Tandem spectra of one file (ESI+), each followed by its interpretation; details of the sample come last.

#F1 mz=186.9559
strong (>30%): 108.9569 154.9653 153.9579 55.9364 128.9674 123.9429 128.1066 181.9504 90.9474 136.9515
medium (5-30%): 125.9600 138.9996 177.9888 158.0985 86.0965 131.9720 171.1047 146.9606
Reads as inorganic or metal-containing ion. Retention time: 368 s.

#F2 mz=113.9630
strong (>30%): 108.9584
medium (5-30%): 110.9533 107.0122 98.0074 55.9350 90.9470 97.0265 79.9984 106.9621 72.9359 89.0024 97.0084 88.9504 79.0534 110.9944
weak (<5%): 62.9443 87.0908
Reads as inorganic or metal-containing ion. Retention time: 435 s.

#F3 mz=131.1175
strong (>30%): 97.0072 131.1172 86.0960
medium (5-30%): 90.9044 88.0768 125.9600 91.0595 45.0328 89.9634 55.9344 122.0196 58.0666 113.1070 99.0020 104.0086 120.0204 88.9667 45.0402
Likely formula C6H14N2O ([M+H]+, ion C6H15N2O+). Some main peaks are unassigned, so the spectrum may be mixed. Retention time: 392 s.

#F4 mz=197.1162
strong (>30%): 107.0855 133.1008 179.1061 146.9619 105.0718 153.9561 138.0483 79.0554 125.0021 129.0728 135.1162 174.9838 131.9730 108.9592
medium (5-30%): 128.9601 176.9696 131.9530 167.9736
Precursor loses H2O to 179.1061, CH2O2 + H2O to 133.1008. Small ions: 135.1162 C10H15+, 133.1008 C10H13+, 107.0855 C8H11+. Retention time: 355 s.

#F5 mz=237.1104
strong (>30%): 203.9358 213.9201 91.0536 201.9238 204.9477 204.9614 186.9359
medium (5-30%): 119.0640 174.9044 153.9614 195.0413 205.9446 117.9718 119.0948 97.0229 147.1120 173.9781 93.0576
Precursor loses C6H10O4 to 91.0536. Small ions: 147.1120 C6H15N2O2+, 91.0536 C7H7+. Possible markers: 91.0536 (benzyl or tropylium). Retention time: 380 s.

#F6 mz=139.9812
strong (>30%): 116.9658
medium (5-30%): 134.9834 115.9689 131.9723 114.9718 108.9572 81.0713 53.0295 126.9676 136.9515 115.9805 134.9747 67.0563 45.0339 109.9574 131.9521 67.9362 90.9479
Reads as inorganic or metal-containing ion. Retention time: 343 s.

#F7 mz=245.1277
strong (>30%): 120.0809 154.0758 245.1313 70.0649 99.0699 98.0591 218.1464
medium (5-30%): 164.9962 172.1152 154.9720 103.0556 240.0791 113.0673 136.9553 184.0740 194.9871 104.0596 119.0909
Precursor loses C6H10O4 to 99.0699. Small ions: 120.0809 C8H10N+, 70.0649 C4H8N+. Possible markers: 120.0809 (phenylalanine immonium), 70.0649 (proline immonium). Retention time: 401 s.

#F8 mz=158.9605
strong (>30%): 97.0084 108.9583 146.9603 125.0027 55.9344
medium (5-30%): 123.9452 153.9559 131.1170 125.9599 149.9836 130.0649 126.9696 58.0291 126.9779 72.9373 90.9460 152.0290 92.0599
Reads as inorganic or metal-containing ion. Retention time: 412 s.

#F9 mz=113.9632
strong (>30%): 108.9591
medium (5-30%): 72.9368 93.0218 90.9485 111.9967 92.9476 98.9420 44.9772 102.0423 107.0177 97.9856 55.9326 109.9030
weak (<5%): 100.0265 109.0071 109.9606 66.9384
Reads as inorganic or metal-containing ion. Retention time: 342 s.

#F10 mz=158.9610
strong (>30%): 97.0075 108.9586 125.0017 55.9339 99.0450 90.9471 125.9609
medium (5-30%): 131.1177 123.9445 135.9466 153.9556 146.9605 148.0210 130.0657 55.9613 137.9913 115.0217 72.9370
Reads as inorganic or metal-containing ion. Retention time: 369 s.

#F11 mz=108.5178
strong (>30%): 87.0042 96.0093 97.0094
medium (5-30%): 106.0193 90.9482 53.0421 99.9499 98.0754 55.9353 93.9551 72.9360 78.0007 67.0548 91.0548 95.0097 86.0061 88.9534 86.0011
No confident match or formula. Retention time: 455 s.

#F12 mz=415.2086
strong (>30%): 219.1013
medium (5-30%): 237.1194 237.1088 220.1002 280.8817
Likely Loliolide, CC1(C)CC(O)CC2(C)OC(=O)C=C12 (C11H16O3, [2M+Na]+). This ion alone may not settle the call. Retention time: 377 s.
Peaks:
- 219.1013: C13H15O3+
- 237.1088: C11H18NaO4+

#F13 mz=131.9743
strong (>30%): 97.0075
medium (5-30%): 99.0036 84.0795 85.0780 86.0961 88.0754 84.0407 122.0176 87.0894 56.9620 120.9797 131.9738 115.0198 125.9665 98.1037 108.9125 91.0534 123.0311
Unknown. Retention time: 372 s.

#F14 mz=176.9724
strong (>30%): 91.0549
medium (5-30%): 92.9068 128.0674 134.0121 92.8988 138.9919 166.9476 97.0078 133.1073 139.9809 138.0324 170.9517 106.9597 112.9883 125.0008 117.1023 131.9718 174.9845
No confident match or formula. Retention time: 382 s.

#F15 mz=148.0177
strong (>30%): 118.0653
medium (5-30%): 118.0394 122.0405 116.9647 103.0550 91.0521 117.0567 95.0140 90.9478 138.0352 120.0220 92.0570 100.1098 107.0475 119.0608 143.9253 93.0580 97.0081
Precursor loses CO to 120.0220. Retention time: 386 s.

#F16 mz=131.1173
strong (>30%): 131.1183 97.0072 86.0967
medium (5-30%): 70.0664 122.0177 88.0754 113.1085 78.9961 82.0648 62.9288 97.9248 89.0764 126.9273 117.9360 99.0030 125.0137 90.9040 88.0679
Likely formula C6H14N2O ([M+H]+, ion C6H15N2O+). Retention time: 443 s.

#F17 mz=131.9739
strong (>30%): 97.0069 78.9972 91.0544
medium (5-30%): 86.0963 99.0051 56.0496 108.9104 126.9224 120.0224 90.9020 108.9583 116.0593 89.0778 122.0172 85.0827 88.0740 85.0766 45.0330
Unassigned. Retention time: 438 s.

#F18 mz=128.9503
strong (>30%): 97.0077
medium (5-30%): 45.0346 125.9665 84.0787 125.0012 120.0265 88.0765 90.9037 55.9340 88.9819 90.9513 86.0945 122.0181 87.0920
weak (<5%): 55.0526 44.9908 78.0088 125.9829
Ion formula probably C2H3Cl2O2+. Some main peaks are unassigned, so the spectrum may be mixed. Retention time: 414 s.

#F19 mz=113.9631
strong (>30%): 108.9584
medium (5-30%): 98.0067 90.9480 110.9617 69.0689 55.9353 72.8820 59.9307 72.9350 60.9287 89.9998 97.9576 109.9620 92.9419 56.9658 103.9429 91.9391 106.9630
Reads as inorganic or metal-containing ion. Retention time: 404 s.

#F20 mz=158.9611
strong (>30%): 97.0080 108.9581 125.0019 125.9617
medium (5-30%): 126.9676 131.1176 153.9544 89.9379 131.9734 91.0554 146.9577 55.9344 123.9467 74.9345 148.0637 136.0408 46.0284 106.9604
Reads as inorganic or metal-containing ion. Retention time: 433 s.

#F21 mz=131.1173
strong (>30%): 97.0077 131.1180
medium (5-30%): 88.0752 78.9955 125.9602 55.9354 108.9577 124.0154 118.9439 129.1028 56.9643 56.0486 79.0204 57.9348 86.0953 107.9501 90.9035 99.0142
Ion formula probably C6H15N2O+. Some main peaks are unassigned, so the spectrum may be mixed. Retention time: 354 s.

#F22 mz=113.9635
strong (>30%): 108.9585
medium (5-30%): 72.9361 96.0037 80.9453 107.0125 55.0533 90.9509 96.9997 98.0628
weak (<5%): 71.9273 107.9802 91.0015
Reads as inorganic or metal-containing ion. Retention time: 366 s.

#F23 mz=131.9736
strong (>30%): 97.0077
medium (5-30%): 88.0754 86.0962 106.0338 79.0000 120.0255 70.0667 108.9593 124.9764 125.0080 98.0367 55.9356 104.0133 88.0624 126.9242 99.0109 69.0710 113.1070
Not annotated. Retention time: 410 s.

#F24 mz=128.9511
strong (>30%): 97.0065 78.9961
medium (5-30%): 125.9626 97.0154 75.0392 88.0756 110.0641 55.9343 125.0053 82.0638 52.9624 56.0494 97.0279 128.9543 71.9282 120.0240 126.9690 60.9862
No annotation. Retention time: 362 s.

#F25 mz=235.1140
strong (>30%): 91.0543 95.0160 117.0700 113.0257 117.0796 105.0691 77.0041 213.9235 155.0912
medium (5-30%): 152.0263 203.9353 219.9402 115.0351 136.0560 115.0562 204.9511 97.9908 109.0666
Small ions: 117.0700 C9H9+, 105.0691 C8H9+, 91.0543 C7H7+. Possible markers: 91.0543 (benzyl or tropylium). Retention time: 438 s.

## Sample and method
Sample origin: Dictyotales
MS platform: UHPLC-ESI-MS qTof
Preparation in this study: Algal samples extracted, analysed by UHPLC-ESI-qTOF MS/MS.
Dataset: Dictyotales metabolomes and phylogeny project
